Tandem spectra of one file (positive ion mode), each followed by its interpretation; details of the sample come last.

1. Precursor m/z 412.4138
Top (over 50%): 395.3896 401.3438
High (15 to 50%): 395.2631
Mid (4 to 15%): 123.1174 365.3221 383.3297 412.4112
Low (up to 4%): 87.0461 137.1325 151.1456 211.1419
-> Ion formula probably C26H54NO2+. Some main peaks are unassigned, so the spectrum may be mixed. tR 228 s.

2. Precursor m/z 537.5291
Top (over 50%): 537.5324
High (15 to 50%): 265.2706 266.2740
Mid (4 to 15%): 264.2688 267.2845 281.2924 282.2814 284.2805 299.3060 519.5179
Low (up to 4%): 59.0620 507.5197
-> Neutral losses: H2O to 519.5179, CH2O to 507.5197. No confident formula. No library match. tR 433 s.

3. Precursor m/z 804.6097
Top (over 50%): 184.0731 [C5H15NO4P+]
High (15 to 50%): 621.4836 [C34H70O7P+] 745.4775 746.6065 [C42H85NO7P+ (loss of C2H2O2)]
Mid (4 to 15%): 185.0752 337.2746 [C21H37O3+] 361.2748 [C23H37O3+] 444.3251 [C24H47NO4P+] 663.5731 684.5543 788.6140 799.6650 802.0543
Low (up to 4%): 387.2922 413.2643 414.2683
-> Ion formula probably C44H87NO9P+. (p = 0.55). tR 452 s.

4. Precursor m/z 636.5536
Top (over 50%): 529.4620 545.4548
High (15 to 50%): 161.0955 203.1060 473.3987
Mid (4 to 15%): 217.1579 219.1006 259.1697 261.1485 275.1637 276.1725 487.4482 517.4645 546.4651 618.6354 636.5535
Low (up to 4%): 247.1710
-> Ion formula probably C39H74NO5+. Some main peaks are unassigned, so the spectrum may be mixed. tR 541 s.

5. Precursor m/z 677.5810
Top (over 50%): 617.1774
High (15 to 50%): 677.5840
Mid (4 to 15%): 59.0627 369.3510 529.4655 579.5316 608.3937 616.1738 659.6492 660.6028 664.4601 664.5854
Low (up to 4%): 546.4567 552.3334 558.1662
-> Ion formula probably C41H77N2O5+. Another ion of the same compound would help confirm this. Some main peaks are unassigned, so the spectrum may be mixed. tR 541 s.

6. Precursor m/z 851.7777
Top (over 50%): 369.3515 [C27H45+] 851.7816 [precursor]
High (15 to 50%): 577.5082 [C36H67NO4+•] 578.5119 [C36H68NO4+] 688.6005
Mid (4 to 15%): 367.3357 [C27H43+] 551.4936 552.5056 553.5118 554.5127 [C34H68NO4+] 576.5040 579.5239 580.5278 [C36H70NO4+]
-> Ion formula probably C52H103N2O6+. Another ion of the same compound would help confirm this. (p = 0.77). tR 628 s.

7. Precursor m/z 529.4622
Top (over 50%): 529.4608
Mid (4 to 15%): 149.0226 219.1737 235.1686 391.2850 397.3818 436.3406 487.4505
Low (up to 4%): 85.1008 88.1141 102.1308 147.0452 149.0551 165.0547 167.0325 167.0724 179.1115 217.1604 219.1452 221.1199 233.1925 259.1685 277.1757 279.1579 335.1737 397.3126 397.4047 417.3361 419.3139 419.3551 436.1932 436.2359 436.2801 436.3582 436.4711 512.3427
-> Neutral losses: C2H2O to 487.4505. Candidate ion formulas, none certain: C35H61O3+, score 0.73. The first would be C35H60O3 as [M+H]+. Assuming C35H61O3+: peaks explained: 487.4505 C33H59O2+, 419.3551 C27H47O3+, 417.3361 C27H45O3+, 397.4047 C26H53O2+, 397.3818 C29H49+, 259.1685 C17H23O2+, 235.1686 C15H23O2+, 219.1737 C15H23O+, 217.1604 C15H21O+, 165.0547 C9H9O3+, 149.0226 C8H5O3+, 147.0452 C9H7O2+, 85.1008 C6H13+. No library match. tR 679 s.

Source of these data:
Source: Mus musculus
Time: 10 months
Treatment: maternal Mediterranean diet plus BPA
Material: plasma
Dataset: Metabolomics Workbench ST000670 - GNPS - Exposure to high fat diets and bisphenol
